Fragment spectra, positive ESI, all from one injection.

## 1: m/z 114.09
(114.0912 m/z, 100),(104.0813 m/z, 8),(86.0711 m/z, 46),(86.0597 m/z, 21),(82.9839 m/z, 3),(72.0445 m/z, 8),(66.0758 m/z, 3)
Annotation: Fragments with one fitting formula: 86.0711 C3H8N3+, 86.0597 C4H8NO+, 72.0445 C3H6NO+. Formula: undetermined. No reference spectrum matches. RT 12.7 min.

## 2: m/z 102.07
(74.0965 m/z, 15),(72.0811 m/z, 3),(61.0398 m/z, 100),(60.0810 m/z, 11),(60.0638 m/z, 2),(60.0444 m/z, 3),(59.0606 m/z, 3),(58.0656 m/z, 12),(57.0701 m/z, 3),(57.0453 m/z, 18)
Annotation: Formula: undetermined. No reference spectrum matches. RT 12.5 min.

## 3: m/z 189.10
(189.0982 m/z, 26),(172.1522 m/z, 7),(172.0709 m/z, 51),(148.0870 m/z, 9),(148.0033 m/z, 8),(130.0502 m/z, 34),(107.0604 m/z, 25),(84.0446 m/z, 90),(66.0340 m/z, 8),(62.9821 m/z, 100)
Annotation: Fragments with one fitting formula: 148.0870 C8H10N3+, 130.0502 C5H8NO3+, 107.0604 C6H7N2+, 84.0446 C4H6NO+, 66.0340 C4H4N+. Commonly read as 84.0446 (glutamate or glutamine fragment), though other structures fit. Formula: undetermined. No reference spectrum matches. RT 12.7 min.

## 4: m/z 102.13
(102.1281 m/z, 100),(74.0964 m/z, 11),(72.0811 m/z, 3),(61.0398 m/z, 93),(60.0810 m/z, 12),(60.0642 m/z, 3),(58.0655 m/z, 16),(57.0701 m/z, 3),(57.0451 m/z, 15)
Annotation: Fragments with one fitting formula: 58.0655 C3H8N+. Formula: undetermined. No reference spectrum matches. RT 12.7 min.

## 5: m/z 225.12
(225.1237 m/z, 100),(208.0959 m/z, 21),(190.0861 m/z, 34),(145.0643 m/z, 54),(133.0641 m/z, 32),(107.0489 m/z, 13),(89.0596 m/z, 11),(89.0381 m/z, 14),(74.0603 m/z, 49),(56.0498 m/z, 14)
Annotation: Fragments with one fitting formula: 89.0596 C4H9O2+, 74.0603 C3H8NO+, 56.0498 C3H6N+. Commonly read as 89.0596 (polyethylene glycol unit), though other structures fit. Formula: undetermined. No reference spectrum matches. RT 12.6 min.

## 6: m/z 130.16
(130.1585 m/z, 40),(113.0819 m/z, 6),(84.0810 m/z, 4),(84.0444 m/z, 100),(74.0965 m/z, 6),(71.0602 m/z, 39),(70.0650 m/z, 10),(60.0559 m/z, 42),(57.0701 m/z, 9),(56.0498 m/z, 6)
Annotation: Fragments with one fitting formula: 74.0965 C4H12N+, 57.0701 C4H9+. Formula: undetermined. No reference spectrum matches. RT 12.5 min.

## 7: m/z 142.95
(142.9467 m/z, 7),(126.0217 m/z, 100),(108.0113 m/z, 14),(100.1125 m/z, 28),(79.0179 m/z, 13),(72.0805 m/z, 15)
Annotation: Formula: undetermined. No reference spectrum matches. RT 12.7 min.

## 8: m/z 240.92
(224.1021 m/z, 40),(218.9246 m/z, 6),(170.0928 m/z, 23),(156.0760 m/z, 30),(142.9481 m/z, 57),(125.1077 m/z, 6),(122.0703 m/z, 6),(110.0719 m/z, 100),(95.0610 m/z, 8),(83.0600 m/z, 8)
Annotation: Formula: undetermined. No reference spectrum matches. RT 12.8 min.

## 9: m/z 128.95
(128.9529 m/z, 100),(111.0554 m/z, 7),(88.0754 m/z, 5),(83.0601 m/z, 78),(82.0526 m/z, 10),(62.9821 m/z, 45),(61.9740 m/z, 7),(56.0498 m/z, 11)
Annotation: Formula: undetermined. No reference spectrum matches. RT 12.5 min.

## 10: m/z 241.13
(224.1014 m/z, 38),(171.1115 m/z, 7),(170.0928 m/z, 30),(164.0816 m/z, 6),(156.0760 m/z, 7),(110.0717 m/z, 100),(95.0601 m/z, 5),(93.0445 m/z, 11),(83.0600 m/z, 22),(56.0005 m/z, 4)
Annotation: Fragments with one fitting formula: 170.0928 C7H12N3O2+, 110.0717 C5H8N3+, 95.0601 C5H7N2+, 93.0445 C5H5N2+, 83.0600 C4H7N2+. Commonly read as 110.0717 (histidine immonium), though other structures fit. Formula: undetermined. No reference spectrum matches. RT 12.6 min.

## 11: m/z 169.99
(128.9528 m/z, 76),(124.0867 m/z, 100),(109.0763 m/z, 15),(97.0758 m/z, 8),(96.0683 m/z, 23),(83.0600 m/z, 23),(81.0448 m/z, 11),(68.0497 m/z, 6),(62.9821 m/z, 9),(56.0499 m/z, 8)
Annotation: Formula: undetermined. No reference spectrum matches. RT 12.7 min.

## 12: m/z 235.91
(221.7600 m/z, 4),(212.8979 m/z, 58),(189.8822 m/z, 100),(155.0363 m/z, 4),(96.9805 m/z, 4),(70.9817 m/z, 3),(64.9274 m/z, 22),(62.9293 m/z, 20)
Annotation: Likely inorganic or metal-containing ion. RT 12.7 min.

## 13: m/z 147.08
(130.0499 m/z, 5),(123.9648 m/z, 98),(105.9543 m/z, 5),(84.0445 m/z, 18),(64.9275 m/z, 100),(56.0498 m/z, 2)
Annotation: Likely inorganic or metal-containing ion. A better scan would help confirm this. RT 12.6 min.

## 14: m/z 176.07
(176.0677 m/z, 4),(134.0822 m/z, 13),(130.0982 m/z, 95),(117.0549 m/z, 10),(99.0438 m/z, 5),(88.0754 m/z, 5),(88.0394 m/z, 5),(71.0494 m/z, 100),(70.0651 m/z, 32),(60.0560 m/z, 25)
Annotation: Fragments with one fitting formula: 117.0549 C5H9O3+, 71.0494 C4H7O+, 70.0651 C4H8N+. Commonly read as 70.0651 (proline immonium), though other structures fit. Formula: undetermined. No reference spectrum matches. RT 12.6 min.

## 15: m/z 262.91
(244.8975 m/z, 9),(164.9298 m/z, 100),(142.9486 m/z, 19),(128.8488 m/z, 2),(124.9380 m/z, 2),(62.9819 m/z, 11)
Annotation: Likely inorganic or metal-containing ion. RT 12.8 min.

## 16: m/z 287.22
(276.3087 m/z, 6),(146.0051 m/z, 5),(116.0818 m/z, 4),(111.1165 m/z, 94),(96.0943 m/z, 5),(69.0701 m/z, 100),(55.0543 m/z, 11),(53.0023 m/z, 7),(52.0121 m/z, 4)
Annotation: Fragments with one fitting formula: 111.1165 C8H15+, 69.0701 C5H9+, 55.0543 C4H7+. Formula: undetermined. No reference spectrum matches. RT 12.7 min.

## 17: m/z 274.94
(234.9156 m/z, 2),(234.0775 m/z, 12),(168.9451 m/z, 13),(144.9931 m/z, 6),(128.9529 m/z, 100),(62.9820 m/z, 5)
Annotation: Likely inorganic or metal-containing ion. RT 12.6 min.

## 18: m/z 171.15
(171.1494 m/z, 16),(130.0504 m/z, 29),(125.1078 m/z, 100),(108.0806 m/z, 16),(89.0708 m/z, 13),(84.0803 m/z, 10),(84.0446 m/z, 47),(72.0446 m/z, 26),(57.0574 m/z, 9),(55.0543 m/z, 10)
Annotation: Fragments with one fitting formula: 125.1078 C7H13N2+, 89.0708 C3H9N2O+, 84.0803 C5H10N+, 84.0446 C4H6NO+, 72.0446 C3H6NO+, 55.0543 C4H7+. Commonly read as 84.0446 (glutamate or glutamine fragment), though other structures fit. Formula: undetermined. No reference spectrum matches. RT 12.5 min.

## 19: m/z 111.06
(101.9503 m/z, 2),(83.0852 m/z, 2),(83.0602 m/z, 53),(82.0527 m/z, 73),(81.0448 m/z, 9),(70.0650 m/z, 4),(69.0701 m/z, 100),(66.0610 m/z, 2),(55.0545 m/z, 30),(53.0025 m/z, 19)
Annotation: Formula: undetermined. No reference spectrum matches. RT 12.5 min.

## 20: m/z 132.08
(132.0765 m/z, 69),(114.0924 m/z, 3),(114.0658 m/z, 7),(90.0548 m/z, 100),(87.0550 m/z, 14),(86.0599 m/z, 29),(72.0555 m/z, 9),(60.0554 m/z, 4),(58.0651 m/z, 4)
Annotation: Formula: undetermined. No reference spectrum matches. RT 12.4 min.

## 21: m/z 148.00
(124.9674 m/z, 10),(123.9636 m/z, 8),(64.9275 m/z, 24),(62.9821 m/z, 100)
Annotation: Likely inorganic or metal-containing ion. RT 12.7 min.

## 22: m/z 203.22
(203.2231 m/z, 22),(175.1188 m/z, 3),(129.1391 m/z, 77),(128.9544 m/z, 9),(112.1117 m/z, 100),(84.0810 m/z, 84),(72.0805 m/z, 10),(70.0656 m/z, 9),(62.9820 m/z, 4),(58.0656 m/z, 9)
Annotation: Formula: undetermined. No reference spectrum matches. RT 12.5 min.

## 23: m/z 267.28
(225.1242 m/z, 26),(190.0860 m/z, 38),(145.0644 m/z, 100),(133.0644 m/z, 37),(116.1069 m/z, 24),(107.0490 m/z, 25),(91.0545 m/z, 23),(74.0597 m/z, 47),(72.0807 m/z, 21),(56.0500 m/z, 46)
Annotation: Fragments with one fitting formula: 72.0807 C4H10N+. Formula: undetermined. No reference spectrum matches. RT 12.6 min.

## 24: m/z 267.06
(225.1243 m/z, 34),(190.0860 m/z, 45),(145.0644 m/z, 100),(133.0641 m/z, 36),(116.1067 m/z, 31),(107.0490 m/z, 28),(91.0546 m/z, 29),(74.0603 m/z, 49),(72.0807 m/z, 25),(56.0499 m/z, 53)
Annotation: Fragments with one fitting formula: 107.0490 C7H7O+, 74.0603 C3H8NO+, 72.0807 C4H10N+, 56.0499 C3H6N+. Formula: undetermined. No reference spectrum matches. RT 12.6 min.

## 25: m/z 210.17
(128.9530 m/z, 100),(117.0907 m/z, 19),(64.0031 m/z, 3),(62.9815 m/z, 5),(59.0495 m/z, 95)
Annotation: Formula: undetermined. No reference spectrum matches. RT 12.5 min.

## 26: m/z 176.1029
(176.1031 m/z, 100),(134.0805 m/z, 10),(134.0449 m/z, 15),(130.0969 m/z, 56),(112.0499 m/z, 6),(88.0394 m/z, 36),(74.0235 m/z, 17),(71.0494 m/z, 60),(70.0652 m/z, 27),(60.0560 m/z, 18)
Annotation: Fragments with one fitting formula: 88.0394 C3H6NO2+, 74.0235 C2H4NO2+, 71.0494 C4H7O+, 70.0652 C4H8N+. Commonly read as 70.0652 (proline immonium), though other structures fit. Formula: undetermined. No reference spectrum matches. RT 12.7 min.

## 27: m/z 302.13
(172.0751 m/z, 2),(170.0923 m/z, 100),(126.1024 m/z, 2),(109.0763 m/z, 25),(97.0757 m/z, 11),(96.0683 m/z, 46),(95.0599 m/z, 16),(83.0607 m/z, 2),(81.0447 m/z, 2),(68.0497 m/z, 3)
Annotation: Fragments with one fitting formula: 170.0923 C7H12N3O2+, 109.0763 C6H9N2+, 97.0757 C5H9N2+, 95.0599 C5H7N2+. Formula: undetermined. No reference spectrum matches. RT 12.6 min.

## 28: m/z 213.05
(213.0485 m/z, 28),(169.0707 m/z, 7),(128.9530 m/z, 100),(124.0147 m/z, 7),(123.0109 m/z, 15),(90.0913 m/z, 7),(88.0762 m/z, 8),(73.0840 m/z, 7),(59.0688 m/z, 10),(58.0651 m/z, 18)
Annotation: Fragments with one fitting formula: 58.0651 C3H8N+. Formula: undetermined. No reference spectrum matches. RT 12.5 min.

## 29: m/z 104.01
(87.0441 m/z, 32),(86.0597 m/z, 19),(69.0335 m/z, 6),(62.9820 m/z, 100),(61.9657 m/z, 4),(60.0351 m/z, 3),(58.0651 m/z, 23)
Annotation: Formula: undetermined. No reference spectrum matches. RT 12.6 min.

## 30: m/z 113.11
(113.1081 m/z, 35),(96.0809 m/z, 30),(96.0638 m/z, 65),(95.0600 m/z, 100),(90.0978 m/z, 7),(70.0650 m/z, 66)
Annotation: Formula: undetermined. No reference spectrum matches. RT 12.7 min.

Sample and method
Species: Homo sapiens
Instrument: Q Exactive
Preparation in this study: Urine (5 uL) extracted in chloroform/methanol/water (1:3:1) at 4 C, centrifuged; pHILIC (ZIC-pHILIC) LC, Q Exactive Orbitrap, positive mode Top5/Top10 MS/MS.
Sample: smoking: ExSmoker; method: pHILIC, Q Exactive, positive mode MS/MS; material: urine; extract: chloroform/methanol/water (1:3:1); clinical group: resistant hypertension patients
Dataset: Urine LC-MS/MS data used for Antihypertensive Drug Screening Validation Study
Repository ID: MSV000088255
